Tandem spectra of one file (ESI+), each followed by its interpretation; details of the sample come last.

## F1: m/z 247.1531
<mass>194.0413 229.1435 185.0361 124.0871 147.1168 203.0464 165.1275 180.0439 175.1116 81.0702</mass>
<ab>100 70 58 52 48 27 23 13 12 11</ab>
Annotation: Ion C12H23O5+, likely [M+H]+ of C12H22O5; structure open. Retention time: 2.9 min.

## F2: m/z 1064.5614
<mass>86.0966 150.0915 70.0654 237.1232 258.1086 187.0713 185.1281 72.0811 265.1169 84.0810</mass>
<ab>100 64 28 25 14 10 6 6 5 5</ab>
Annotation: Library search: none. Formula: undetermined. By mass alone: 86.0966 C5H12N+, 84.0810 C5H10N+, 72.0811 C4H10N+, 70.0654 C4H8N+. Retention time: 2.9 min.

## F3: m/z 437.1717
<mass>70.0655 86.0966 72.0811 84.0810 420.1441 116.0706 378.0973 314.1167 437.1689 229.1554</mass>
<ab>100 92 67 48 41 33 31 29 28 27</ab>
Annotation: Tentative composition C24H25N2O6+. This scan alone may not settle the call. (p = 0.79). Retention time: 2.9 min.
Assigned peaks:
  70.0655 C4H8N+
  72.0811 C4H10N+
  84.0810 C5H10N+
  86.0966 C5H12N+
  116.0706 C5H10NO2+
  314.1167 C21H16NO2+
  378.0973 C21H16NO6+ (loss of C3H9N)
  420.1441 C24H22NO6+ (loss of NH3)
  437.1689 C24H25N2O6+ precursor

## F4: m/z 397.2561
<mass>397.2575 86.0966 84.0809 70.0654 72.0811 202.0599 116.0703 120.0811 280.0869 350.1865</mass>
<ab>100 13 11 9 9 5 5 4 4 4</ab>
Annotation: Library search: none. Formula: undetermined. By mass alone: 116.0703 C5H10NO2+, 86.0966 C5H12N+, 84.0809 C5H10N+, 72.0811 C4H10N+, 70.0654 C4H8N+. Retention time: 2.9 min.

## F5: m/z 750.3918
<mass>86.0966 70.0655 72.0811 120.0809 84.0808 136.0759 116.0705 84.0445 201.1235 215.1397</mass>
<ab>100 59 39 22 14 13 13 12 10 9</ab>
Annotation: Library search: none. Formula: undetermined. By mass alone: 116.0705 C5H10NO2+, 86.0966 C5H12N+, 84.0808 C5H10N+, 84.0445 C4H6NO+, 72.0811 C4H10N+, 70.0655 C4H8N+. Retention time: 2.9 min.

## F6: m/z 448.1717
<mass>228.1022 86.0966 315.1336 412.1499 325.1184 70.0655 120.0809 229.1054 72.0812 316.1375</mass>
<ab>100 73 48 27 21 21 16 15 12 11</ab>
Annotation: Tentative composition C24H27NNaO6+. Another ion of the same compound would help confirm this. (p = 0.80). Retention time: 2.9 min.
Assigned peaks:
  70.0655 C4H8N+
  72.0812 C4H10N+
  86.0966 C5H12N+
  228.1022 C14H14NO2+
  315.1336 C20H20NaO2+
  325.1184 C21H18NaO2+

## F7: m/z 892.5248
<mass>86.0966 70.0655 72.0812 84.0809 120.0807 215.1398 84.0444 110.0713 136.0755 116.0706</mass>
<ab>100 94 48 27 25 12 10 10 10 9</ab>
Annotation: Tentative composition C47H70N7O10+. (p = 0.70). Retention time: 2.9 min.
Assigned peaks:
  70.0655 C4H8N+
  72.0812 C4H10N+
  84.0444 C4H6NO+
  84.0809 C5H10N+
  86.0966 C5H12N+
  110.0713 C5H8N3+
  116.0706 C5H10NO2+
  136.0755 C8H10NO+
  215.1398 C10H19N2O3+

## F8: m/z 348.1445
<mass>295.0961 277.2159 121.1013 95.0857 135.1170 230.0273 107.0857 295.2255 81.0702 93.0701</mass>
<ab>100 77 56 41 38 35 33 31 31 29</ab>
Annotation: Tentative composition C18H22NO6+. (p = 0.78). Retention time: 2.9 min.
Assigned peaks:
  81.0702 C6H9+
  93.0701 C7H9+
  95.0857 C7H11+
  107.0857 C8H11+
  121.1013 C9H13+
  135.1170 C10H15+
  295.0961 C18H15O4+ (loss of 2 H2O + NH3)

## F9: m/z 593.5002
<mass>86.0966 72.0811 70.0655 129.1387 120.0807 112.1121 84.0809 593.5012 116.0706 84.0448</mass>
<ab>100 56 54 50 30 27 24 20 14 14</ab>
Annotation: [M+H]+ of C34H64N4O4; a weak lead is CC(CCC(=O)NCCCNCCCCNCCCN)C1CCC2C3C(O)CC4CC(O)CCC4(C)C3CC(O)C12C or something close to it. This scan alone may not settle the call. (p = 0.61). Retention time: 2.9 min.
Candidates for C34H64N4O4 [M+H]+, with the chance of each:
  CC(CCC(=O)NCCCNCCCCNCCCN)C1CCC2C3C(O)CC4CC(O)CCC4(C)C3CC(O)C12C (13%)
  CC(CCC(=O)NCCCNCCCCNCCCN)C1C(O)CC2C3C(O)CC4CC(O)CCC4(C)C3CCC21C (in silico) (7%)
  CC(CCC(=O)NCCCNCCCCNCCCN)C1CCC2C3C(O)C(O)C4CC(O)CCC4(C)C3CCC12C (in silico) (4%)
  something else (76%)
Assigned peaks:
  70.0655 C4H8N+
  72.0811 C4H10N+
  84.0448 C4H6NO+
  84.0809 C5H10N+
  86.0966 C5H12N+
  112.1121 C7H14N+
  116.0706 C5H10NO2+
  129.1387 C7H17N2+
  593.5012 C34H65N4O4+ precursor

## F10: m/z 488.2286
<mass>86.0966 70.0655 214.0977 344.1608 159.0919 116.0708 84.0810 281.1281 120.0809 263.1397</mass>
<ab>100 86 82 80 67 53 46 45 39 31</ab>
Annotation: [M+H]+ of C27H29N5O4; probably NC(Cc1c[nH]c2ccccc12)C(=O)NC(Cc1c[nH]c2ccccc12)C(=O)N1CCCC1C(=O)O or a near isomer. (p = 0.72). Retention time: 2.9 min.
Candidates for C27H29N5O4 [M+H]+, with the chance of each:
  NC(Cc1c[nH]c2ccccc12)C(=O)NC(Cc1c[nH]c2ccccc12)C(=O)N1CCCC1C(=O)O (72%)
  something else (28%)
Assigned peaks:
  70.0655 C4H8N+
  84.0810 C5H10N+
  86.0966 C5H12N+
  116.0708 C5H10NO2+
  159.0919 C10H11N2+
  214.0977 C12H12N3O+
  263.1397 C14H19N2O3+
  281.1281 C17H17N2O2+
  344.1608 C18H22N3O4+

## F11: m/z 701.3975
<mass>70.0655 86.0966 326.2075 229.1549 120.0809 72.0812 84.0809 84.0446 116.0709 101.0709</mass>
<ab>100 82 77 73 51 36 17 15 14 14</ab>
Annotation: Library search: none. Formula candidates: C33H57N4O12+, score 0.09. By mass alone: 116.0709 C5H10NO2+, 101.0709 C4H9N2O+, 86.0966 C5H12N+, 84.0809 C5H10N+, 84.0446 C4H6NO+, 72.0812 C4H10N+, 70.0655 C4H8N+. Retention time: 2.9 min.

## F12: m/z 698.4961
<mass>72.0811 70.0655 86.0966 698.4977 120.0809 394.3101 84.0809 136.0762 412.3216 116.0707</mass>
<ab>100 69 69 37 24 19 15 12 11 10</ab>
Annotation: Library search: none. Formula candidates: C37H68N3O9+, score 0.32. By mass alone: 136.0762 C8H10NO+, 116.0707 C5H10NO2+, 86.0966 C5H12N+, 84.0809 C5H10N+, 72.0811 C4H10N+, 70.0655 C4H8N+. Retention time: 3.0 min.

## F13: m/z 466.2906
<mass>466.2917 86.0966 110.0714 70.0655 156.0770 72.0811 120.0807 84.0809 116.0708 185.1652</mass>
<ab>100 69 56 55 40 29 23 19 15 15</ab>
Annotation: Tentative composition C24H40N3O6+. (p = 0.53). Retention time: 3.0 min.
Assigned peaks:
  70.0655 C4H8N+
  72.0811 C4H10N+
  84.0809 C5H10N+
  86.0966 C5H12N+
  110.0714 C5H8N3+
  116.0708 C5H10NO2+
  156.0770 C6H10N3O2+
  185.1652 C10H21N2O+
  466.2917 C24H40N3O6+ precursor

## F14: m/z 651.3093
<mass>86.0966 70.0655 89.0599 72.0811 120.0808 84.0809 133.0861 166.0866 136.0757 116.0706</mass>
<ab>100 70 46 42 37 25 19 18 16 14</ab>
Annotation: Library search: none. Formula: undetermined. By mass alone: 116.0706 C5H10NO2+, 89.0599 C4H9O2+, 86.0966 C5H12N+, 84.0809 C5H10N+, 72.0811 C4H10N+, 70.0655 C4H8N+. Retention time: 3.0 min.

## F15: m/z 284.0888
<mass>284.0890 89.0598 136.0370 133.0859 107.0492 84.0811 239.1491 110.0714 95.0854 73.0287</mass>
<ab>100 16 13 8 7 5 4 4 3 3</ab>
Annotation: Tentative composition C14H15NNaO4+. (p = 0.56). Retention time: 3.0 min.
Candidates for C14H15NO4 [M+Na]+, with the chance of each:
  O=C(CCc1ccc(O)cc1)N1CCC2OC2C1=O (in silico) (12%)
  something else (88%)
Assigned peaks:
  73.0287 C3H5O2+
  84.0811 C5H10N+
  95.0854 C7H11+
  107.0492 C7H7O+
  136.0370 C5H7NNaO2+
  284.0890 C14H15NNaO4+ precursor

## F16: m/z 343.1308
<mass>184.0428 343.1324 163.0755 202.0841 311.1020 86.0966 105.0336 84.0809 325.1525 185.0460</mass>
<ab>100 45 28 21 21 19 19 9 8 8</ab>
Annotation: Tentative composition C13H24N2NaO5S+. The call may need more than this one scan. (p = 0.64). Retention time: 3.0 min.
Assigned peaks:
  84.0809 C5H10N+
  86.0966 C5H12N+
  105.0336 C7H5O+
  163.0755 C10H11O2+
  184.0428 C8H10NO2S+
  311.1020 C12H20N2NaO4S+ (loss of CH4O)
  343.1324 C13H24N2NaO5S+ precursor

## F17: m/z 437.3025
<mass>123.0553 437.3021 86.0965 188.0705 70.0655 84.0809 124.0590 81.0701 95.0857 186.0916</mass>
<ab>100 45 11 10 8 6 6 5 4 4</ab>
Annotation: Tentative composition C24H41N2O5+. This scan alone may not settle the call. (p = 0.54). Retention time: 3.0 min.
Assigned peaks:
  70.0655 C4H8N+
  81.0701 C6H9+
  84.0809 C5H10N+
  86.0965 C5H12N+
  95.0857 C7H11+
  123.0553 C6H7N2O+
  186.0916 C12H12NO+
  188.0705 C11H10NO2+
  437.3021 C24H41N2O5+ precursor

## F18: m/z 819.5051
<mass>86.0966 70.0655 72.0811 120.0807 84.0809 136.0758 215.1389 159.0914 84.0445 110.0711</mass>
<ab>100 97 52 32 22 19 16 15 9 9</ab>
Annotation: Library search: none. Formula: undetermined. By mass alone: 159.0914 C10H11N2+, 86.0966 C5H12N+, 84.0809 C5H10N+, 84.0445 C4H6NO+, 72.0811 C4H10N+, 70.0655 C4H8N+. Retention time: 3.0 min.

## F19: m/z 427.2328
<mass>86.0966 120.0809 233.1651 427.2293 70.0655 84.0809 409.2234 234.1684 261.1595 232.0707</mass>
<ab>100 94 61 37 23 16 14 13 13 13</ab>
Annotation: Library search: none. Formula candidates: C23H31N4O4+, score 0.23. Mass differences fit H2O to 409.2234. By mass alone: 86.0966 C5H12N+, 84.0809 C5H10N+, 70.0655 C4H8N+. Retention time: 3.0 min.

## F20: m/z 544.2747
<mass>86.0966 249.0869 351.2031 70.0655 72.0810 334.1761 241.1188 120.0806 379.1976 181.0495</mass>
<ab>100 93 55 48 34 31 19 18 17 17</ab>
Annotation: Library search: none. Formula: undetermined. By mass alone: 86.0966 C5H12N+, 72.0810 C4H10N+, 70.0655 C4H8N+. Retention time: 3.0 min.

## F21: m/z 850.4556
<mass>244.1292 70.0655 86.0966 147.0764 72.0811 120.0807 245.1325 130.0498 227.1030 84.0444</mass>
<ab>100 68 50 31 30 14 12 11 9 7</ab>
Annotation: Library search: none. Formula: undetermined. By mass alone: 147.0764 C5H11N2O3+, 130.0498 C5H8NO3+, 86.0966 C5H12N+, 84.0444 C4H6NO+, 72.0811 C4H10N+, 70.0655 C4H8N+. Retention time: 3.0 min.

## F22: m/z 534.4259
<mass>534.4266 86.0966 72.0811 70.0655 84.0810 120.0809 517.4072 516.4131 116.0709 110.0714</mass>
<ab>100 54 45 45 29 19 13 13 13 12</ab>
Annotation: Tentative composition C31H56N3O4+. (p = 0.53). Retention time: 3.0 min.
Assigned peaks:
  70.0655 C4H8N+
  72.0811 C4H10N+
  84.0810 C5H10N+
  86.0966 C5H12N+
  110.0714 C5H8N3+
  116.0709 C5H10NO2+
  516.4131 C31H54N3O3+ (loss of H2O)
  534.4266 C31H56N3O4+ precursor

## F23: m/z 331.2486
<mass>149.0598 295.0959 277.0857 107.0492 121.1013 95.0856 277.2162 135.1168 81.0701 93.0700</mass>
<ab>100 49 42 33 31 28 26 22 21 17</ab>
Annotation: Tentative composition C18H35O5+. (p = 0.50). Retention time: 3.1 min.
Assigned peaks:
  81.0701 C6H9+
  93.0700 C7H9+
  95.0856 C7H11+
  107.0492 C7H7O+
  121.1013 C9H13+
  135.1168 C10H15+
  149.0598 C9H9O2+
  277.2162 C18H29O2+ (loss of 3 H2O)

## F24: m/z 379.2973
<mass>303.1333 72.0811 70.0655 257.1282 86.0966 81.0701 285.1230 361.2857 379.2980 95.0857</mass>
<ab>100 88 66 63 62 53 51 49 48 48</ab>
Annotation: Tentative composition C22H39N2O3+. This scan alone may not settle the call. (p = 0.69). Retention time: 3.1 min.
Assigned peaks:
  70.0655 C4H8N+
  72.0811 C4H10N+
  81.0701 C6H9+
  86.0966 C5H12N+
  95.0857 C7H11+
  361.2857 C22H37N2O2+ (loss of H2O)
  379.2980 C22H39N2O3+ precursor

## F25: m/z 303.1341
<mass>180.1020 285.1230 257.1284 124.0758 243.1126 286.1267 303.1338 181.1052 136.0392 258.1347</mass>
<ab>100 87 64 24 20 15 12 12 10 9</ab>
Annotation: Tentative composition C16H19N2O4+. This scan alone may not settle the call. (p = 0.83). Retention time: 3.1 min.
Assigned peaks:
  124.0758 C7H10NO+
  136.0392 C7H6NO2+
  180.1020 C10H14NO2+
  243.1126 C14H15N2O2+ (loss of C2H4O2)
  257.1284 C15H17N2O2+ (loss of CH2O2)
  285.1230 C16H17N2O3+ (loss of H2O)
  303.1338 C16H19N2O4+ precursor

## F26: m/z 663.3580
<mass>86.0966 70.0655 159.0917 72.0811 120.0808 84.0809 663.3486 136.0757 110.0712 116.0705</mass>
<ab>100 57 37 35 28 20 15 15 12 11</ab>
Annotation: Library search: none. Formula: undetermined. By mass alone: 159.0917 C10H11N2+, 116.0705 C5H10NO2+, 86.0966 C5H12N+, 84.0809 C5H10N+, 72.0811 C4H10N+, 70.0655 C4H8N+. Retention time: 3.1 min.

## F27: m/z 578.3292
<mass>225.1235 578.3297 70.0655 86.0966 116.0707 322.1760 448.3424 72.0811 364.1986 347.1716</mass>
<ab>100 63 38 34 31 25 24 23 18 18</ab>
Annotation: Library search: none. Formula: undetermined. By mass alone: 116.0707 C5H10NO2+, 86.0966 C5H12N+, 72.0811 C4H10N+, 70.0655 C4H8N+. Retention time: 3.1 min.

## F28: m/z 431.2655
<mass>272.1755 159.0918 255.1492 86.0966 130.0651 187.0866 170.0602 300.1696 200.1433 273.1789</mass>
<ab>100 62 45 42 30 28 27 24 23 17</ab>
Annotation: [M+H]+ of C23H34N4O4; a weak lead is CCC(C)C(NC(=O)C(N)Cc1c[nH]c2ccccc12)C(=O)NC(CC(C)C)C(=O)O or something close to it. (p = 0.53). Retention time: 3.1 min.
Candidates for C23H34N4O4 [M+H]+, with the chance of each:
  CCC(C)C(NC(=O)C(N)Cc1c[nH]c2ccccc12)C(=O)NC(CC(C)C)C(=O)O (13%)
  CCC(C)C(NC(=O)C(CC(C)C)NC(=O)C(N)Cc1c[nH]c2ccccc12)C(=O)O (11%)
  CCC(C)C(NC(=O)C(NC(=O)C(N)Cc1c[nH]c2ccccc12)C(C)CC)C(=O)O (9%)
  CC(C)CC(NC(=O)C(CC(C)C)NC(=O)C(N)Cc1c[nH]c2ccccc12)C(=O)O (9%)
  something else (58%)
Assigned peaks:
  86.0966 C5H12N+
  130.0651 C9H8N+
  159.0918 C10H11N2+
  170.0602 C11H8NO+
  187.0866 C11H11N2O+
  200.1433 C14H18N+
  255.1492 C16H19N2O+
  272.1755 C16H22N3O+
  300.1696 C17H22N3O2+

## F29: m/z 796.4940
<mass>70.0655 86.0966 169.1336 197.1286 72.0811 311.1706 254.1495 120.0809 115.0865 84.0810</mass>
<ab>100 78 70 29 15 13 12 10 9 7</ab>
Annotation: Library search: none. Formula: undetermined. By mass alone: 115.0865 C5H11N2O+, 86.0966 C5H12N+, 84.0810 C5H10N+, 72.0811 C4H10N+, 70.0655 C4H8N+. Retention time: 3.1 min.

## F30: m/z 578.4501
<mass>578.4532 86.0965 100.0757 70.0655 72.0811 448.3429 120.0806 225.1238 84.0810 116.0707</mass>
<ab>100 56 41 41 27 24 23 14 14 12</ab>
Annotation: Ion C33H60N3O5+, likely [M+H]+ of C33H59N3O5; structure open. This scan alone may not settle the call. (p = 0.87). Retention time: 3.1 min.
Candidates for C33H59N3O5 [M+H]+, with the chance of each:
  CC(=O)NCCCCNCCCNC(=O)CCC(C)C1CCC2C3C(O)C(O)C4CC(O)CCC4(C)C3CCC12C (43%)
  N-acetyl-spermidine-CA, CC(=O)NCCCCNCCCNC(=O)CCC(C)C1CCC2C3C(O)CC4CC(O)CCC4(C)C3CC(O)C12C (4%)
  something else (53%)
Assigned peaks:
  70.0655 C4H8N+
  72.0811 C4H10N+
  84.0810 C5H10N+
  86.0965 C5H12N+
  100.0757 C5H10NO+
  116.0707 C5H10NO2+
  225.1238 C11H17N2O3+
  448.3429 C27H46NO4+
  578.4532 C33H60N3O5+ precursor

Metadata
Source: Mus musculus
Mass spectrometer: Q Exactive
Material: feces
Method: C18 UHPLC, Q Exactive, positive mode
Strain: C57BL/6N
Data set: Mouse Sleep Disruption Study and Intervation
